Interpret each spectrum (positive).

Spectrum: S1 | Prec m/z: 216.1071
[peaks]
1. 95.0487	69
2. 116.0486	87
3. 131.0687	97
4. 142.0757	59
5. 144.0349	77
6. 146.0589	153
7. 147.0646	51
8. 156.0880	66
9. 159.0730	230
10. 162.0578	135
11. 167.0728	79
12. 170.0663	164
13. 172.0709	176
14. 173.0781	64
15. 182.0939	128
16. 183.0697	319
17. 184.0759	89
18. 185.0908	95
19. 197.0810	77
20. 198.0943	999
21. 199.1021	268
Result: Probably not a sample metabolite as such: calcium adduct ion, CaC12H18N+. A better scan would help confirm this. Retention time: 2.9 min.

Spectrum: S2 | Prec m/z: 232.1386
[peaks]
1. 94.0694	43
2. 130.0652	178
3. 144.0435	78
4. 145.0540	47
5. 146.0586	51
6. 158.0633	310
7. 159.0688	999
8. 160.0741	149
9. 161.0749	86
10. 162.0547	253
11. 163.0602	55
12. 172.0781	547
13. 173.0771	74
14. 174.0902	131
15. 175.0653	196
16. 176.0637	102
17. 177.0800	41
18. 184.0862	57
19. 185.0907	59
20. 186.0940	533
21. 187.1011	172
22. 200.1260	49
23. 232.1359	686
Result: Probably not a sample metabolite as such: calcium adduct ion, CaC13H22N+. A better scan would help confirm this. Retention time: 3.4 min.

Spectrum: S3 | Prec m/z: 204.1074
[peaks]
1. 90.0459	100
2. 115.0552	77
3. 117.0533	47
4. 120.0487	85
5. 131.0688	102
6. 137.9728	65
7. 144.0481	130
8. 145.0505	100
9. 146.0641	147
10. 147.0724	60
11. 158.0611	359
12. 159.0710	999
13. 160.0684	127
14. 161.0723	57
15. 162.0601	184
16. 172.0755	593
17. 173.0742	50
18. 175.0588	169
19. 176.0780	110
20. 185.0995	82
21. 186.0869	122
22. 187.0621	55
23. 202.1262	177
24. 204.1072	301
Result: Probably not a sample metabolite as such: calcium adduct ion, CaC11H18N+. A better scan would help confirm this. Retention time: 2.8 min.

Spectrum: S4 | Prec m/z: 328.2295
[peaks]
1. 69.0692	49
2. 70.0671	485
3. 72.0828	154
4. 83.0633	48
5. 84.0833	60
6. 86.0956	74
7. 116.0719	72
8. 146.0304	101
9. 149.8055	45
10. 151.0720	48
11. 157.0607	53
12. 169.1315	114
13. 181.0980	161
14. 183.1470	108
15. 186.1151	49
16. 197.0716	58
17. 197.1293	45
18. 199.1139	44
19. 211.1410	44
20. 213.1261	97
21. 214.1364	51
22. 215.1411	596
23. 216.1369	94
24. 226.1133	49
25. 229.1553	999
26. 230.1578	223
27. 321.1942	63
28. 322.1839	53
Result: Best ion formula, uncertain: C21H30NO2+. This spectrum alone may not be enough to confirm it. Some main peaks are unassigned, so the spectrum may be mixed. Retention time: 2.2 min.

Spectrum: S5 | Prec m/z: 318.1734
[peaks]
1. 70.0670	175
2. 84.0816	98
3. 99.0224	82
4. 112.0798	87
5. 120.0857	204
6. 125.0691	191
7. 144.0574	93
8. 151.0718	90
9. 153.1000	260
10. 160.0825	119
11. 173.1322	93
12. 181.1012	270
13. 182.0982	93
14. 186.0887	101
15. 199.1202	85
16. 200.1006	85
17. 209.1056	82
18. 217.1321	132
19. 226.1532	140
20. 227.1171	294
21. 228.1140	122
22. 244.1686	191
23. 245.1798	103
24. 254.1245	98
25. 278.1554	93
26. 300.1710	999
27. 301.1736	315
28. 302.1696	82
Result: Best ion formula, uncertain: C18H24NO4+. A better scan would help confirm this. Some main peaks are unassigned, so the spectrum may be mixed. Retention time: 2.1 min.

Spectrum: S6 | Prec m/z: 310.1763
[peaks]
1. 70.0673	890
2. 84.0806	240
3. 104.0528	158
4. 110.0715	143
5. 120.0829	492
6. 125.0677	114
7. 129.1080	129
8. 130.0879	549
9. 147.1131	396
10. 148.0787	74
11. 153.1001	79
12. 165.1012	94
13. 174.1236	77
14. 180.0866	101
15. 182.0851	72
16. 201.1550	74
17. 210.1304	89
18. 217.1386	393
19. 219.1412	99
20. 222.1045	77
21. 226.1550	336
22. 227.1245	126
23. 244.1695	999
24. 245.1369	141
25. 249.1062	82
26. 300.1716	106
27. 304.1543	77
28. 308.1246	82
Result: Best ion formula, uncertain: C15H24N3O4+. This spectrum alone may not be enough to confirm it. Some main peaks are unassigned, so the spectrum may be mixed. Retention time: 2.4 min.

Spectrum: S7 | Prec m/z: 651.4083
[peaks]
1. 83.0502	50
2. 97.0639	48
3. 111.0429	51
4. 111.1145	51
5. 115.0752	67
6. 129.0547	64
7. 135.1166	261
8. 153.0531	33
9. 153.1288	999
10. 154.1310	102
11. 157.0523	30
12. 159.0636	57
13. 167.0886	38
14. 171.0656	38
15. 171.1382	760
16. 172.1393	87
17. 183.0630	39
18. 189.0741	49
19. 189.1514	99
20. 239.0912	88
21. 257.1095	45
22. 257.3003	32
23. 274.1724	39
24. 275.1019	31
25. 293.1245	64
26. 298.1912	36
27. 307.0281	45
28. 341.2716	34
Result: Best ion formula, uncertain: C36H59O10+. A better scan would help confirm this. Retention time: 4.7 min.
Fragment ions: 293.1245: C12H21O8+ | 239.0912: C12H15O5+ | 189.0741: C8H13O5+ | 171.1382: C10H19O2+ | 159.0636: C7H11O4+ | 153.1288: C10H17O+ | 135.1166: C10H15+ | 129.0547: C6H9O3+ | 115.0752: C6H11O2+ | 111.0429: C6H7O2+ | 97.0639: C6H9O+ | 83.0502: C5H7O+

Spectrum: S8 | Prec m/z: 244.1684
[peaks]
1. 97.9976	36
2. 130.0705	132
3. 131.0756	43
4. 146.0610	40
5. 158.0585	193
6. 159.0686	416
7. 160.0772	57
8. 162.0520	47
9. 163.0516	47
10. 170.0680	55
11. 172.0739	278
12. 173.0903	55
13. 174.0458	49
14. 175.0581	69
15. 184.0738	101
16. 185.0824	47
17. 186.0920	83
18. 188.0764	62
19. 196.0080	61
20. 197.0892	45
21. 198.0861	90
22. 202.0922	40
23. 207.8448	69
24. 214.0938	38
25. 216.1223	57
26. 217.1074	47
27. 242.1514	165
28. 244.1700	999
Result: C16H22NO+; most likely C16H21NO as [M+H]+. No structure assigned. Retention time: 3.5 min.

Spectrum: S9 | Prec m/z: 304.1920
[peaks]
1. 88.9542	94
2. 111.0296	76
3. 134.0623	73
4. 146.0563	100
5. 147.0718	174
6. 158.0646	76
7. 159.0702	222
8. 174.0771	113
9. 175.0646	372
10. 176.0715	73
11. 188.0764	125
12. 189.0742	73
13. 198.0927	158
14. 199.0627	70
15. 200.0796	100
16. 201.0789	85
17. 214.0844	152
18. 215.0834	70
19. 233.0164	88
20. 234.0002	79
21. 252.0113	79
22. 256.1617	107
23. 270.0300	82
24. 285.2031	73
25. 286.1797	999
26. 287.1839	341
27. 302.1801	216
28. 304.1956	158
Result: Best ion formula, uncertain: C18H26NO3+. Some main peaks are unassigned, so the spectrum may be mixed. Retention time: 4.1 min.

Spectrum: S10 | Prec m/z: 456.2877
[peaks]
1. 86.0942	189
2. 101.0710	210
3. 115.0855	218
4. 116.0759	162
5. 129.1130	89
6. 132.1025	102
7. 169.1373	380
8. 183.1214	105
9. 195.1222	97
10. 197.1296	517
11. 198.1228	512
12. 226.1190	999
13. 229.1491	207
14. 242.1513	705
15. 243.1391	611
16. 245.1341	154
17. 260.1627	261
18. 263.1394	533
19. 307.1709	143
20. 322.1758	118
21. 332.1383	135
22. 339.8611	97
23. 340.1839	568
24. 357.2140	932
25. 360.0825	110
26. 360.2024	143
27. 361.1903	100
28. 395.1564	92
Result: C21H38N5O6+; most likely C21H37N5O6 as [M+H]+. No structure assigned. A better scan would help confirm this. Retention time: 2.4 min.
Possible structures for C21H37N5O6 [M+H]+ (probability): 0.11 CC(C)CC(NC(=O)C(CCC(N)=O)NC(=O)C1CCCN1C(=O)C(N)C(C)C)C(=O)O (in silico) | 0.04 CCC(C)C(NC(=O)C(CCC(N)=O)NC(=O)C1CCCN1C(=O)C(N)C(C)C)C(=O)O (in silico) | 0.85 not listed
Fragment ions: 361.1903: C18H25N4O4+ loss of C3H13NO2 | 360.2024: C18H26N5O3+ loss of C3H12O3 | 357.2140: C16H29N4O5+ loss of C5H9NO | 340.1839: C16H26N3O5+ | 263.1394: C14H19N2O3+ | 243.1391: C16H19O2+ | 226.1190: C10H16N3O3+ | 198.1228: C9H16N3O2+ | 197.1296: C10H17N2O2+ | 132.1025: C6H14NO2+ | 129.1130: C5H13N4+ | 115.0855: C5H11N2O+ | 101.0710: C4H9N2O+

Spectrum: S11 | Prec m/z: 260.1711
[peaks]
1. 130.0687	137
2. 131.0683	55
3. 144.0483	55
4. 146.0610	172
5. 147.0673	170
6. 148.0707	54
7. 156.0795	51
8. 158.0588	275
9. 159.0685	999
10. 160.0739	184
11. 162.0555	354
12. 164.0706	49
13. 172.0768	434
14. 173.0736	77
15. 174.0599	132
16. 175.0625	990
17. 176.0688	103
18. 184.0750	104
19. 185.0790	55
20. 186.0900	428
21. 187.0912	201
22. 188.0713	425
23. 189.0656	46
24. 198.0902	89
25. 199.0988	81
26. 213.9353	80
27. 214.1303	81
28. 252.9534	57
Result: Probably not a sample metabolite as such: calcium adduct ion, CaC15H26N+. Retention time: 3.4 min.

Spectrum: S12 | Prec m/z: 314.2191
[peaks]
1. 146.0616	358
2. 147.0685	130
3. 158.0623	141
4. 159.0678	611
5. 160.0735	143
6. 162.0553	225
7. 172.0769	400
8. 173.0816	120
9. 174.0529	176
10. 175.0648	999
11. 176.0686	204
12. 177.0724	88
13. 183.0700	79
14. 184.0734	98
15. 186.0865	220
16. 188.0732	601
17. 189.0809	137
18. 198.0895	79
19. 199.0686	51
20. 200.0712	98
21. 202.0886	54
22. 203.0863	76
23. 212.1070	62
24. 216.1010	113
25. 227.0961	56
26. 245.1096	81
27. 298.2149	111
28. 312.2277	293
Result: Probably not a sample metabolite as such: calcium adduct ion, CaC17H33NNa+. Retention time: 5.0 min.

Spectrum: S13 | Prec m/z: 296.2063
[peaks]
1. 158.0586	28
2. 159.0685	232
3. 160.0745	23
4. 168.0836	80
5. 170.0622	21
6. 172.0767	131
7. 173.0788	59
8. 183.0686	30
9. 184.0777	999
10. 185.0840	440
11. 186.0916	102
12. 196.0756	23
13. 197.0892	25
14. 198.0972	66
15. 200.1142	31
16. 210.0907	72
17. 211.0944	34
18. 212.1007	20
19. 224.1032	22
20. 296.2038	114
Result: Best ion formula, uncertain: C20H26NO+. Retention time: 5.0 min.
Fragment ions: 296.2038: C20H26NO+ precursor | 210.0907: C14H12NO+ loss of C6H14 | 186.0916: C12H12NO+ | 184.0777: C12H10NO+ | 172.0767: C11H10NO+

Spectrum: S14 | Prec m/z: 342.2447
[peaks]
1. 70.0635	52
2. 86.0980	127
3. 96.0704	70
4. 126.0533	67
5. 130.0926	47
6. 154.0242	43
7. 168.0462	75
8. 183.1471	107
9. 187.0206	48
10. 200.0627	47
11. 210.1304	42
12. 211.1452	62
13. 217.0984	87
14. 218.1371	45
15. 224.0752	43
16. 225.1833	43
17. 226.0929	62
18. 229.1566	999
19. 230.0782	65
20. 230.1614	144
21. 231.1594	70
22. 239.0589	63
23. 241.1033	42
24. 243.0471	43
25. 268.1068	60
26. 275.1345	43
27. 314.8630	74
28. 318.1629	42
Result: Best ion formula, uncertain: C22H32NO2+. A better scan would help confirm this. Retention time: 2.4 min.
Fragment ions: 229.1566: C16H21O+ | 225.1833: C14H25O2+ | 168.0462: C11H6NO+ | 126.0533: C6H8NO2+ | 86.0980: C5H12N+ | 70.0635: C4H8N+

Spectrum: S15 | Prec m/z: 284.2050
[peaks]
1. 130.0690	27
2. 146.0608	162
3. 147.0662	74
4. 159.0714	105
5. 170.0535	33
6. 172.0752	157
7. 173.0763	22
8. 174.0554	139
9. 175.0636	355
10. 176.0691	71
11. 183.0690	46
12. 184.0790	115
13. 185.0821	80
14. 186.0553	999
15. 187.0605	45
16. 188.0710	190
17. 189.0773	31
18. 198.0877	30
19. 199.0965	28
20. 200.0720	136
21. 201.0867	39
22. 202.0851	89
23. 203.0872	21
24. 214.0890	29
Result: Probably not a sample metabolite as such: calcium adduct ion, CaC13H30N3O+. Retention time: 4.8 min.

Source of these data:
Organism or sample type: Pseudomonas aeruginosa
Acquired on: microTOF LC
Preparation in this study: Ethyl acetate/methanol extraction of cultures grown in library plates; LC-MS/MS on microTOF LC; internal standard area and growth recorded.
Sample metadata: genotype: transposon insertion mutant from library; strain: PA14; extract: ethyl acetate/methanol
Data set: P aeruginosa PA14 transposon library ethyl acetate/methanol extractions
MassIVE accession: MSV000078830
